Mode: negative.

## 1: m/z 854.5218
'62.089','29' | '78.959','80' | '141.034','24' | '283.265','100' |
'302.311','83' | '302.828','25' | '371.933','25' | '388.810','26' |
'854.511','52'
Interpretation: Tentative composition C45H77NO12P-. Retention time: 15.6 min. Collision energy 40.

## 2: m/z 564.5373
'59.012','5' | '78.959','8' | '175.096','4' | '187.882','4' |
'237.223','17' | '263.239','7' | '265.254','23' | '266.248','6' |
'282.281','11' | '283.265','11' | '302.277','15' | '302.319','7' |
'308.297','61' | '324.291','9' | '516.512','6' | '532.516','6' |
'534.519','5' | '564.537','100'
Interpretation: Fragments: 308.297 C20H38NO-, 265.254 C18H33O-, 237.223 C16H29O-. A weak lead: Cer 36:1;O2, C36H71NO3, [M-H]-. Retention time: 15.4 min. Collision energy 40.

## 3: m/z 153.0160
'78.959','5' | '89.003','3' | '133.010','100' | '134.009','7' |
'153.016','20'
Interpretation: Neutral losses: HF to 133.010. Ranked ion formulas (unconfirmed): C8H3F2O-, score 0.99. The first would be C8H4F2O as [M-H]-. Retention time: 16.0 min. Collision energy 40.

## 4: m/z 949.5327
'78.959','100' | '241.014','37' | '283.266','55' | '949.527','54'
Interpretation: Tentative composition C47H82O17P-. This spectrum alone may not be enough to confirm it. Retention time: 15.7 min. Collision energy 40.

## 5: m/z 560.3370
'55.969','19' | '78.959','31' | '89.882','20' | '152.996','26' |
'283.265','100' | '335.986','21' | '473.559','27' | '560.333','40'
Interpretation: Ranked ion formulas (unconfirmed): C28H51NO8P-, score 0.73. The first would be C28H52NO8P as [M-H]-. Assuming C28H51NO8P-: fragments: 283.265 C18H35O2-, 152.996 C3H6O5P-, 78.959 O3P-. Retention time: 15.3 min. Collision energy 40.

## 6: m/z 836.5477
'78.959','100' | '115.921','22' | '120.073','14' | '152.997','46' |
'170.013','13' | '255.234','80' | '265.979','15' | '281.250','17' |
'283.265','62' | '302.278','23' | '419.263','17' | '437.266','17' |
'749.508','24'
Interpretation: Fragments: 283.265 C18H35O2-, 281.250 C18H33O2-, 255.234 C16H31O2-, 152.997 C3H6O5P-, 78.959 O3P-. Probably PS 40:5, C46H80NO10P, as [M-H]-. Retention time: 16.5 min. Collision energy 40.

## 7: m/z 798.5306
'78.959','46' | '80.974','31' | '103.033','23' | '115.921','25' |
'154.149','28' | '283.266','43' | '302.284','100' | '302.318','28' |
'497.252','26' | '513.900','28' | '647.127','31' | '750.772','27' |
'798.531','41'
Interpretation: A weak lead: PE 36:4, C41H74NO8P, [M+CH3COO]-. Another ion of the same compound would help confirm this. Retention time: 16.3 min. Collision energy 40.

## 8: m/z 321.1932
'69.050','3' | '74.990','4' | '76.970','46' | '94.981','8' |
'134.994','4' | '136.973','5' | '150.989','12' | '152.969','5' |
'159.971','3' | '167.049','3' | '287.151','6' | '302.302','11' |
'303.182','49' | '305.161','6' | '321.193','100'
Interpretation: Neutral losses: H2O to 303.182. Ranked ion formulas (unconfirmed): C16H33O2S2-, score 0.08. Retention time: 15.5 min. Collision energy 40.

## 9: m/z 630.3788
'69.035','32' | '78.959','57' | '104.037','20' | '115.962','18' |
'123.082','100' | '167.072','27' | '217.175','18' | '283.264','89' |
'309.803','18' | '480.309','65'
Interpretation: Unassigned. Retention time: 15.3 min. Collision energy 40.

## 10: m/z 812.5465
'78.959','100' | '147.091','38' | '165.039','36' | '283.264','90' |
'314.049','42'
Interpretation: Tentative composition C44H79NO10P-. Retention time: 16.5 min. Collision energy 40.

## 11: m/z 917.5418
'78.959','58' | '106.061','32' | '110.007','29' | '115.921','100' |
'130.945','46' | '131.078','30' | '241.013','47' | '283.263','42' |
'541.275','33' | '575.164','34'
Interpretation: Assigned ions: 241.013 C6H10O8P-, 78.959 O3P-. Tentative composition C47H82O15P-. Much of the strong signal is not assigned to this ion. Retention time: 16.4 min. Collision energy 40.

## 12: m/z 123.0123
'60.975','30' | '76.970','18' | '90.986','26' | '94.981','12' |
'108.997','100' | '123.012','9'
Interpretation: Neutral losses: C2H4 to 94.981, CH4O to 90.986, C2H6O to 76.970. Assigned ions: 108.997 C2H5O3S-, 90.986 C2H3O2S-, 76.970 CHO2S-, 60.975 CHOS-. Tentative composition C3H7O3S-. Retention time: 16.2 min. Collision energy 40.

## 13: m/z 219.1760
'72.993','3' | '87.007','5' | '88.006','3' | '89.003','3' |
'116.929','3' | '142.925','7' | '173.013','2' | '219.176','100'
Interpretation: The ion is C15H23O-. Retention time: 16.2 min. Collision energy 40.

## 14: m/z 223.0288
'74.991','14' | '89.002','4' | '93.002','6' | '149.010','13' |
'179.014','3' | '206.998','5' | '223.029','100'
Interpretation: Ranked ion formulas (unconfirmed): C7H11O6S-, score 0.51. The first would be C7H12O6S as [M-H]-. Assuming C7H11O6S-: peaks explained: 206.998 C6H7O6S-, 149.010 C4H5O6-, 93.002 C2H5O2S-, 74.991 C2H3OS-. Retention time: 16.2 min. Collision energy 40.

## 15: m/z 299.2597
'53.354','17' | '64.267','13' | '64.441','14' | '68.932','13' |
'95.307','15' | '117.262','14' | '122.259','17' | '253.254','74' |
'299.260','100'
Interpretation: Neutral losses: CH2O2 to 253.254. The ion is C18H35O3-. This scan alone may not settle the call. Retention time: 15.3 min. Collision energy 40.

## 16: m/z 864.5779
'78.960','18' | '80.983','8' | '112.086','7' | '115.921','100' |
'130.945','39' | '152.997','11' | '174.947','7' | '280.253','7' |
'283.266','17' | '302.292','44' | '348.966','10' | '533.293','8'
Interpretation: Tentative composition C48H83NO10P-. This scan alone may not settle the call. Much of the strong signal is not assigned to this ion. Retention time: 16.1 min. Collision energy 40.

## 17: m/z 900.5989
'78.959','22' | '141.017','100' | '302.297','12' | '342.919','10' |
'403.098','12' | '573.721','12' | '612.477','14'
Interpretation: Tentative composition C48H87NO12P-. Another ion of the same compound would help confirm this. Much of the strong signal is not assigned to this ion. Retention time: 16.2 min. Collision energy 40.

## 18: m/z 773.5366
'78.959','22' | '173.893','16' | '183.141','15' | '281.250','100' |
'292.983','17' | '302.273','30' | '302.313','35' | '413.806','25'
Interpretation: Main product ions: 281.250 C18H33O2-, 78.959 O3P-. Tentative composition C42H78O10P-. Retention time: 15.9 min. Collision energy 40.

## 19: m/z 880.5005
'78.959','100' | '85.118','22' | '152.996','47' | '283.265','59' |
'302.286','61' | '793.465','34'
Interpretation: Peaks explained: 302.286 C21H36N-, 78.959 O3P-. Tentative composition C46H75NO13P-. Class: Glycerophospholipids. Retention time: 15.9 min. Collision energy 40.

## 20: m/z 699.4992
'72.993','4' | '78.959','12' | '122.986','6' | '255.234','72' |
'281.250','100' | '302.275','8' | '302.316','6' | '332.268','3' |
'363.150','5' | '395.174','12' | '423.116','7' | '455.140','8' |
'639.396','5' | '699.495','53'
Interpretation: Assigned ions: 281.250 C18H33O2-, 255.234 C16H31O2-. Ion C39H72O8P-, likely [M-H]- of C39H73O8P; structure open. Class: Glycerophospholipids. The spectrum may be mixed. Retention time: 16.1 min. Collision energy 40.

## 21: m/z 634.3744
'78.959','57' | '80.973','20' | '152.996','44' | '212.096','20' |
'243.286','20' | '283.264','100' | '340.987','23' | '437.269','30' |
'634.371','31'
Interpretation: Peaks explained: 283.264 C18H35O2-, 78.959 O3P-. Tentative composition C31H57NO10P-. Class: Glycerophospholipids. Retention time: 15.4 min. Collision energy 40.

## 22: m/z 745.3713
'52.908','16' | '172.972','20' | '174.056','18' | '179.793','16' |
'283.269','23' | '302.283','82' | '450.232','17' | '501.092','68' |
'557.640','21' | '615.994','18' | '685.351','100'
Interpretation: Neutral losses: C2H4O2 to 685.351. Retention time: 15.6 min. Collision energy 40.

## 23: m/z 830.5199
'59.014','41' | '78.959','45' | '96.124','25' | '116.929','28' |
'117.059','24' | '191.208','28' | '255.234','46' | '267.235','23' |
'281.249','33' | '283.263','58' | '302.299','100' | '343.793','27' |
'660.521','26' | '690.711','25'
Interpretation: A weak lead: PE 34:1, C39H76NO8P, [M+CF3COO]-. Another ion of the same compound would help confirm this. Retention time: 15.8 min. Collision energy 40.

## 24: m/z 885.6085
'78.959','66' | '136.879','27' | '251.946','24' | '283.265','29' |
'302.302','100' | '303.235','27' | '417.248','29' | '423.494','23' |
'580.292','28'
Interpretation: Tentative composition C48H87NO11P-. The selected precursor is its M+1 isotope peak. Retention time: 16.3 min. Collision energy 40.

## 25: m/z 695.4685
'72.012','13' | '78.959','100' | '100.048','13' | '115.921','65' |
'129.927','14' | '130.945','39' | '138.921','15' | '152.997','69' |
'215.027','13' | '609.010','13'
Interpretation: Assigned ions: 152.997 C3H6O5P-, 78.959 O3P-. A weak lead: PA 36:4, C39H69O8P, [M-H]-. Retention time: 16.1 min. Collision energy 40.

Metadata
Source: Mus musculus
Mass spectrometer: Thermo Q Exactive HF hybrid Orbitrap
Study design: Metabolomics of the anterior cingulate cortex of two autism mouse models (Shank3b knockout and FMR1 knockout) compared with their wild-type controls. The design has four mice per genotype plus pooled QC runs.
Strain: FVB129 (wild-type control for FMR1)
Genotype: wild type
Material: anterior cingulate cortex
Sample metadata: chromatography: Reversed phase; Thermo Hypersil GOLD aQ (100 x 2.1mm,1.9um); treatment: WT
Study: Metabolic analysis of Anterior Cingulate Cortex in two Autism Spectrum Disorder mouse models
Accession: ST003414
